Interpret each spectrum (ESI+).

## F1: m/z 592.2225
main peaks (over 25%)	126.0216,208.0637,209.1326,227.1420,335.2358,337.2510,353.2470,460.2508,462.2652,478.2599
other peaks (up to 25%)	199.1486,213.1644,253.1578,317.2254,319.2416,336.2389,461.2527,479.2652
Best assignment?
Ion formula probably C26H42NO10S2+. Likely class: Steroids and steroid derivatives. A better scan would help confirm this. Retention time: 2.0 min.
Peak assignments: 460.2508 C22H38NO9+ | 353.2470 C24H33O2+ | 337.2510 C24H33O+ | 335.2358 C24H31O+ | 319.2416 C24H31+ | 317.2254 C24H29+ | 253.1578 C18H21O+ | 227.1420 C16H19O+ | 213.1644 C16H21+ | 209.1326 C16H17+ | 208.0637 C7H14NO4S+ | 199.1486 C15H19+ | 126.0216 C2H8NO3S+

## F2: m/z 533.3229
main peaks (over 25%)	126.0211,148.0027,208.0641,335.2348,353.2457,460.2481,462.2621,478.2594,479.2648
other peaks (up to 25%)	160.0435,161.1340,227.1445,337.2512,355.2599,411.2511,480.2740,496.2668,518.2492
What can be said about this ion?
[M+NH4]+ of C26H45NO7S; a weak lead is Taurocholic acid, CC(CCC(=O)NCCS(=O)(=O)O)C1CCC2C3C(O)CC4CC(O)CCC4(C)C3CC(O)C12C or something close to it. Likely class: Steroids and steroid derivatives. Retention time: 2.2 min.
Peak assignments: 460.2481 C23H40O7S+• | 411.2511 C18H39N2O6S+ | 355.2599 C19H35N2O4+ | 208.0641 C7H14NO4S+ | 126.0211 C2H8NO3S+
Candidates for C26H45NO7S [M+NH4]+, with the chance of each: 14% taurohyocholic acid, CC(CCC(=O)NCCS(=O)(=O)O)C1CCC2C3C(O)C(O)C4CC(O)CCC4(C)C3CCC12C | 8% CC(CCC(=O)NCCS(=O)(=O)O)C1CCC2C3(O)CCC4CC(O)CCC4(C)C3CC(O)C12C | 4% CC(CCC(=O)NCCS(=O)(=O)O)C1CCC2C3C(O)CC4CC(O)CCC4(C)C3(O)CCC12C | 4% CC(CCC(=O)NCCS(=O)(=O)O)C1CCC2(O)C3C(O)CC4CC(O)CCC4(C)C3CCC12C | 3% Taurocholic acid, CC(CCC(=O)NCCS(=O)(=O)O)C1CCC2C3C(O)CC4CC(O)CCC4(C)C3CC(O)C12C | 67% something else

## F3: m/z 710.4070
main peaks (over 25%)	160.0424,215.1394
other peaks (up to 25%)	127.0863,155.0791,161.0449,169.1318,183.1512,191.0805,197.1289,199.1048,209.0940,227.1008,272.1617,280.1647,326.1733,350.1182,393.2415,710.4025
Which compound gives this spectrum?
C33H56N7O10+; most likely C33H55N7O10 as [M+H]+. No structure assigned. Much of the strong signal is not assigned to this ion. Retention time: 2.0 min.

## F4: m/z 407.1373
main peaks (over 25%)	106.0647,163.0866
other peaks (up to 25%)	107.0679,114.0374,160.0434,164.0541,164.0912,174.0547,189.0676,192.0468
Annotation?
[M+H]+ of C18H22N4O5S; a weak lead is CNC(=O)NC(C(=O)NC1C(=O)N2C1SC(C)(C)C2C(=O)O)c1ccccc1 or something close to it. Likely class: Peptidomimetics. Retention time: 1.9 min.
Peak assignments: 192.0468 C10H10NOS+ | 174.0547 C10H8NO2+ | 164.0541 C5H10NO5+ | 163.0866 C9H11N2O+ | 114.0374 C5H8NS+ | 106.0647 C7H8N+
Candidates for C18H22N4O5S [M+H]+, with the chance of each: 30% CC1(C)SC2C(NC(=O)C(NC(=O)CN)c3ccccc3)C(=O)N2C1C(=O)O | 11% CNC(=O)NC(C(=O)NC1C(=O)N2C1SC(C)(C)C2C(=O)O)c1ccccc1 | 59% something else

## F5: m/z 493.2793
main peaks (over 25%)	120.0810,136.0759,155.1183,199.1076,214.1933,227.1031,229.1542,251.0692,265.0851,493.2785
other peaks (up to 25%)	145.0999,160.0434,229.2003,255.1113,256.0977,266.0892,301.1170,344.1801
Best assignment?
Ion formula probably C28H37N4O4+. Retention time: 2.0 min.
Peak assignments: 493.2785 C28H37N4O4+ (precursor) | 301.1170 C16H17N2O4+ | 265.0851 C17H13O3+ | 256.0977 C18H12N2+• | 255.1113 C15H15N2O2+ | 251.0692 C16H11O3+ | 229.1542 C11H21N2O3+ | 227.1031 C10H15N2O4+ | 199.1076 C9H15N2O3+ | 155.1183 C8H15N2O+ | 145.0999 C11H13+ | 136.0759 C8H10NO+ | 120.0810 C8H10N+
Candidates for C28H36N4O4 [M+H]+, with the chance of each: 15% O=C1C2c3cc(ccc3OC2c2ccc(O)cc2)C2CC(O)=NCCCN1CCCCNCCCN2 | 4% O=C1CC2NCCCNCCCCN(CCCN1)C(=O)C1c3c(cccc32)OC1c1ccc(O)cc1 | 4% O=C1CC2NCCCNCCCCN(CCCN1)C(=O)C=Cc1ccc(O)c(c1)Oc1ccc2cc1 | 77% something else

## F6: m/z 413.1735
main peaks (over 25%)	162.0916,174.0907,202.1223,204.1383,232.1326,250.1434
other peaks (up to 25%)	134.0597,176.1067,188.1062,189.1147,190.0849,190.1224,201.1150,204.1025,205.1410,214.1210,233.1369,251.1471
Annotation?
Ion formula probably C19H29N2O6S+. A better scan would help confirm this. Retention time: 1.9 min.
Peak assignments: 250.1434 C14H20NO3+ | 232.1326 C14H18NO2+ | 204.1383 C13H18NO+ | 204.1025 C12H14NO2+ | 202.1223 C13H16NO+ | 201.1150 C13H15NO+• | 190.1224 C12H16NO+ | 190.0849 C11H12NO2+ | 189.1147 C12H15NO+• | 188.1062 C12H14NO+ | 176.1067 C11H14NO+ | 174.0907 C11H12NO+ | 162.0916 C10H12NO+ | 134.0597 C8H8NO+

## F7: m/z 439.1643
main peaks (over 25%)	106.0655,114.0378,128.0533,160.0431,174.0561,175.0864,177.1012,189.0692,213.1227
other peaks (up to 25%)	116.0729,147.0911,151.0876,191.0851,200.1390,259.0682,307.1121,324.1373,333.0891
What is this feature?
C19H27N4O6S+; most likely C19H26N4O6S as [M+H]+. No structure assigned. Likely class: Carboxylic acids and derivatives. A better scan would help confirm this. Retention time: 1.8 min.
Peak assignments: 333.0891 C16H17N2O4S+ | 324.1373 C15H22N3O3S+ | 307.1121 C18H17N3S+• | 213.1227 C10H17N2O3+ | 200.1390 C9H18N3O2+ | 177.1012 C10H13N2O+ | 175.0864 C10H11N2O+ | 160.0431 C6H10NO2S+ | 147.0911 C9H11N2+ | 128.0533 C6H10NS+ | 114.0378 C5H8NS+ | 106.0655 C7H8N+

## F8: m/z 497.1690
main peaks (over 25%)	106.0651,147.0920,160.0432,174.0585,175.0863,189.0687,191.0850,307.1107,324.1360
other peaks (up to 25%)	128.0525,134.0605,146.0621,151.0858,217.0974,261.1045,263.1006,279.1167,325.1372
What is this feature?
Probably not a sample metabolite as such: calcium adduct ion, CaC17H35N3O9S+. Retention time: 1.8 min.

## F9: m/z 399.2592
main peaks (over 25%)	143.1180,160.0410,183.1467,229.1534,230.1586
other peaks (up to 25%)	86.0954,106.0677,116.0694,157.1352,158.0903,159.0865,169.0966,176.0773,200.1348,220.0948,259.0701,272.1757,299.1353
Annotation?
Ion formula probably C19H35N4O5+. Retention time: 1.9 min.

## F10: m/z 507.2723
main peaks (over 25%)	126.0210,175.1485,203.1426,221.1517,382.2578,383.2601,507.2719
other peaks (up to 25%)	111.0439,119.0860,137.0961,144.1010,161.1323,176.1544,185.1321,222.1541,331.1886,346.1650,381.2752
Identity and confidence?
Ion formula probably C23H43N2O8S+. Retention time: 2.1 min.
Peak assignments: 507.2719 C23H43N2O8S+ (precursor) | 382.2578 C21H36NO5+ | 381.2752 C21H37N2O4+ | 331.1886 C20H27O4+ | 203.1426 C14H19O+ | 185.1321 C14H17+ | 175.1485 C13H19+ | 161.1323 C12H17+ | 144.1010 C7H14NO2+ | 137.0961 C9H13O+ | 119.0860 C9H11+ | 111.0439 C6H7O2+

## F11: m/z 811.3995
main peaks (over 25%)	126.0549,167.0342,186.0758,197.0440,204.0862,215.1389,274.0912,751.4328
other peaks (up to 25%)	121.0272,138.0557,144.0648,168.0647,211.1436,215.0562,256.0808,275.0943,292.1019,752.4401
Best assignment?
Fragments with one fitting formula: 144.0648 C6H10NO3+, 126.0549 C6H8NO2+. Retention time: 1.9 min.

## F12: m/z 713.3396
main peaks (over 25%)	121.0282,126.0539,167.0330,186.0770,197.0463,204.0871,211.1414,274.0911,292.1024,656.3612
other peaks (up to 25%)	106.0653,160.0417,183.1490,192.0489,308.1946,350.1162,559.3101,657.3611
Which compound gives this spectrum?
Fragments with one fitting formula: 106.0653 C7H8N+. Retention time: 1.8 min.

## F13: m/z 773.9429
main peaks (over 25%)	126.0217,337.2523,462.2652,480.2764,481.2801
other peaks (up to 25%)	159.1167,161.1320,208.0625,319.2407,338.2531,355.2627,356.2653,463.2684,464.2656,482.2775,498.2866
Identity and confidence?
Fragments with one fitting formula: 161.1320 C12H17+, 159.1167 C12H15+. Retention time: 2.1 min.

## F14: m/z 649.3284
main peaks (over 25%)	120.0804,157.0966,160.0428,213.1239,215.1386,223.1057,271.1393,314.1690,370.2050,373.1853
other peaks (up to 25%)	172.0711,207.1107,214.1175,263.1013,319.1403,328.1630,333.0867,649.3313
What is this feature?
Fragments with one fitting formula: 172.0711 C6H10N3O3+, 120.0804 C8H10N+. Retention time: 1.9 min.

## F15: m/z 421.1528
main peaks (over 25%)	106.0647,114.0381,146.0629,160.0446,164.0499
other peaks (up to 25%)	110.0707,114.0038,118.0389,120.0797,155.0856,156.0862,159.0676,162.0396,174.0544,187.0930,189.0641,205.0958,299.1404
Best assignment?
Ion formula probably C19H25N4O5S+. Retention time: 2.0 min.
Peak assignments: 205.0958 C11H13N2O2+ | 174.0544 C10H8NO2+ | 162.0396 C5H8NO5+ | 159.0676 C10H9NO+• | 155.0856 C12H11+ | 146.0629 C6H12NOS+ | 120.0797 C8H10N+ | 118.0389 C6H4N3+ | 110.0707 C5H8N3+ | 106.0647 C7H8N+
Candidates for C19H24N4O5S [M+H]+, with the chance of each: 18% CC(N)C(=O)NC(C(=O)NC1C(=O)N2C1SC(C)(C)C2C(=O)O)c1ccccc1 | 82% something else

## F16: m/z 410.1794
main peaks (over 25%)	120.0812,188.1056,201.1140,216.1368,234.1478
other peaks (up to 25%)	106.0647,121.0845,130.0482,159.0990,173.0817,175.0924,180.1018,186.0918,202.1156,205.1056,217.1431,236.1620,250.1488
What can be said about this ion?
Ion formula probably C20H28NO8+. A better scan would help confirm this. Retention time: 2.0 min.
Peak assignments: 234.1478 C14H20NO2+ | 216.1368 C14H18NO+ | 205.1056 C9H17O5+ | 201.1140 C13H15NO+• | 188.1056 C12H14NO+ | 186.0918 C12H12NO+ | 180.1018 C10H14NO2+ | 120.0812 C8H10N+ | 106.0647 C7H8N+

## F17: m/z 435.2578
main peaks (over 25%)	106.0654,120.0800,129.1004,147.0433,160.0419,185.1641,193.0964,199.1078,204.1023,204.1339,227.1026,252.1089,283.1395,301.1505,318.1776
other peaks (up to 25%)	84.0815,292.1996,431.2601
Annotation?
Ion formula probably C22H35N4O5+. A better scan would help confirm this. Retention time: 1.9 min.
Peak assignments: 301.1505 C12H21N4O5+ | 283.1395 C12H19N4O4+ | 252.1089 C12H16N2O4+• | 227.1026 C10H15N2O4+ | 204.1339 C8H18N3O3+ | 204.1023 C12H14NO2+ | 199.1078 C9H15N2O3+ | 193.0964 C10H13N2O2+ | 185.1641 C10H21N2O+ | 147.0433 C9H7O2+ | 120.0800 C8H10N+ | 106.0654 C7H8N+ | 84.0815 C5H10N+

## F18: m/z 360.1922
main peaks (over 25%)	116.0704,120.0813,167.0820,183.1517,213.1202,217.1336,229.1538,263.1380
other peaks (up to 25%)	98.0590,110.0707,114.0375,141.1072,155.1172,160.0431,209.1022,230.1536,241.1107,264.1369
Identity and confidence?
C19H26N3O4+; most likely C19H25N3O4 as [M+H]+. No structure assigned. A better scan would help confirm this. Retention time: 1.9 min.
Peak assignments: 264.1369 C18H18NO+ (loss of CH8N2O3) | 263.1380 C14H19N2O3+ (loss of C5H7NO) | 230.1536 C15H20NO+ | 229.1538 C11H21N2O3+ | 217.1336 C13H17N2O+ | 167.0820 C8H11N2O2+ | 155.1172 C8H15N2O+ | 120.0813 C8H10N+ | 116.0704 C5H10NO2+ | 110.0707 C5H8N3+ | 98.0590 C5H8NO+
Candidates for C19H25N3O4 [M+H]+, with the chance of each: 27% Phe-Pro-Pro, NC(Cc1ccccc1)C(=O)N1CCCC1C(=O)N1CCCC1C(=O)O | 7% Pro-Phe-Pro, O=C(NC(Cc1ccccc1)C(=O)N1CCCC1C(=O)O)C1CCCN1 | 66% something else

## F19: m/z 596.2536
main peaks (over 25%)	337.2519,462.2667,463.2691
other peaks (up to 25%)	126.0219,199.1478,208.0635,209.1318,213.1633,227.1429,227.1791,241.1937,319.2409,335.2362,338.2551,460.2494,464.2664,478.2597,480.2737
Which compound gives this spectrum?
[M+H]+ of C26H45NO10S2; a weak lead is 3-Sulfocholyltaurine, CC(CCC(=O)NCCS(=O)(=O)O)C1CCC2C3C(O)CC4CC(OS(=O)(=O)O)CCC4(C)C3CC(O)C12C or something close to it. Likely class: Steroids and steroid derivatives. Retention time: 2.0 min.
Peak assignments: 464.2664 C22H42NO7S+ | 462.2667 C22H40NO9+ | 337.2519 C24H33O+ | 335.2362 C24H31O+ | 319.2409 C24H31+ | 241.1937 C18H25+ | 227.1791 C17H23+ | 227.1429 C16H19O+ | 213.1633 C16H21+ | 209.1318 C16H17+ | 208.0635 C7H14NO4S+ | 199.1478 C15H19+ | 126.0219 C2H8NO3S+
Candidates for C26H45NO10S2 [M+H]+, with the chance of each: 40% 3-Sulfocholyltaurine, CC(CCC(=O)NCCS(=O)(=O)O)C1CCC2C3C(O)CC4CC(OS(=O)(=O)O)CCC4(C)C3CC(O)C12C | 13% CC(CCC(=O)NCCS(=O)(=O)O)C1CCC2C3C(OS(=O)(=O)O)CC4CC(O)CCC4(C)C3CC(O)C12C | 6% CC(CCC(=O)NCCS(=O)(=O)O)C1CCC2C3C(OS(=O)(=O)O)C(O)C4CC(O)CCC4(C)C3CCC12C | 41% something else

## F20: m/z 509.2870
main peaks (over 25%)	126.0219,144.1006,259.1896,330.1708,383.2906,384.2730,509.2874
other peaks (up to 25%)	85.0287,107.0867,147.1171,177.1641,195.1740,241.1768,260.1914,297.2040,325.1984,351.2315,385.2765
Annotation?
C23H45N2O8S+; most likely C23H44N2O8S as [M+H]+. No structure assigned. Retention time: 2.2 min.
Peak assignments: 509.2874 C23H45N2O8S+ (precursor) | 384.2730 C21H38NO5+ | 383.2906 C21H39N2O4+ | 351.2315 C16H35N2O4S+ | 297.2040 C17H29O4+ | 259.1896 C14H27O4+ | 195.1740 C13H23O+ | 177.1641 C13H21+ | 147.1171 C11H15+ | 126.0219 C2H8NO3S+ | 85.0287 C4H5O2+
Candidates for C23H44N2O8S [M+H]+, with the chance of each: 22% C[N+](C)(C)CC(CC(=O)[O-])OC(=O)CCCCCCCCCCCCC(=O)NCCS(=O)(=O)O (in silico) | 78% something else

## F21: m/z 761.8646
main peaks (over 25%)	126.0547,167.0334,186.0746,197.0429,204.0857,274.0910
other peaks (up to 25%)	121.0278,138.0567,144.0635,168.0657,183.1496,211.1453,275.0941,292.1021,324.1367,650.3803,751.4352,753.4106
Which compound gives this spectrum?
Fragments with one fitting formula: 168.0657 C8H10NO3+, 126.0547 C6H8NO2+. Retention time: 1.8 min.

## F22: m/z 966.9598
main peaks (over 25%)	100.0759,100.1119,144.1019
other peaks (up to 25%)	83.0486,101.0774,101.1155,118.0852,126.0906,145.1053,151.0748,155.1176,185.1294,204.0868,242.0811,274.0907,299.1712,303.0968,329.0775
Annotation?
Fragments with one fitting formula: 155.1176 C8H15N2O+, 144.1019 C7H14NO2+, 118.0852 C5H12NO2+, 100.1119 C6H14N+, 100.0759 C5H10NO+. Retention time: 1.7 min.

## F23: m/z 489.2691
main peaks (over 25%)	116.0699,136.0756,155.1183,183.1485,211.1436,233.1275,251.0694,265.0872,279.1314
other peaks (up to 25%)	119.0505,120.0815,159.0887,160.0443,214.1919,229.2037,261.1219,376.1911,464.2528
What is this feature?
Ion formula probably C25H37N4O6+. Retention time: 1.9 min.
Peak assignments: 376.1911 C24H26NO3+ | 265.0872 C20H11N+• | 261.1219 C14H17N2O3+ | 251.0694 C16H11O3+ | 233.1275 C13H17N2O2+ | 214.1919 C11H24N3O+ | 211.1436 C11H19N2O2+ | 183.1485 C10H19N2O+ | 155.1183 C8H15N2O+ | 136.0756 C8H10NO+ | 120.0815 C8H10N+ | 116.0699 C5H10NO2+
Candidates for C25H36N4O6 [M+H]+, with the chance of each: 23% CC(C)CC(N)C(=O)N1CCCC1C(=O)NC(Cc1ccc(O)cc1)C(=O)N1CCCC1C(=O)O | 77% something else

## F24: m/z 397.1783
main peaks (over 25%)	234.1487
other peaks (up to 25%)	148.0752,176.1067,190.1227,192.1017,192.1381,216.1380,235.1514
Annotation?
Ion formula probably C19H29N2O5S+. Retention time: 2.1 min.
Peak assignments: 234.1487 C14H20NO2+ | 216.1380 C14H18NO+ | 192.1381 C12H18NO+ | 192.1017 C11H14NO2+ | 190.1227 C12H16NO+ | 176.1067 C11H14NO+ | 148.0752 C9H10NO+

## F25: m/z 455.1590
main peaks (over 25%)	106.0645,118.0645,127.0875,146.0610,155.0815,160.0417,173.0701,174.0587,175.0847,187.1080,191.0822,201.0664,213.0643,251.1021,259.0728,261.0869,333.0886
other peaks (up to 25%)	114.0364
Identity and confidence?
C19H27N4O7S+; most likely C19H26N4O7S as [M+H]+. No structure assigned. Retention time: 1.8 min.
Peak assignments: 333.0886 C16H17N2O4S+ | 259.0728 C10H15N2O4S+ | 251.1021 C12H15N2O4+ | 201.0664 C11H9N2O2+ | 187.1080 C8H15N2O3+ | 174.0587 C7H12NO2S+ | 173.0701 C10H9N2O+ | 160.0417 C6H10NO2S+ | 155.0815 C7H11N2O2+ | 118.0645 C8H8N+ | 114.0364 C5H8NS+ | 106.0645 C7H8N+
Candidates for C19H26N4O7S [M+H]+, with the chance of each: 15% CC1(C)SC(C(NC(=O)C(N)c2ccccc2)C(=O)NC(CO)C(=O)O)NC1C(=O)O (in silico) | 85% something else

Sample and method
Organism: Mus musculus
MS platform: impact
Run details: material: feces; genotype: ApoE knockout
Title: ApoE-Knockout Mice Hypoxia Antibiotics
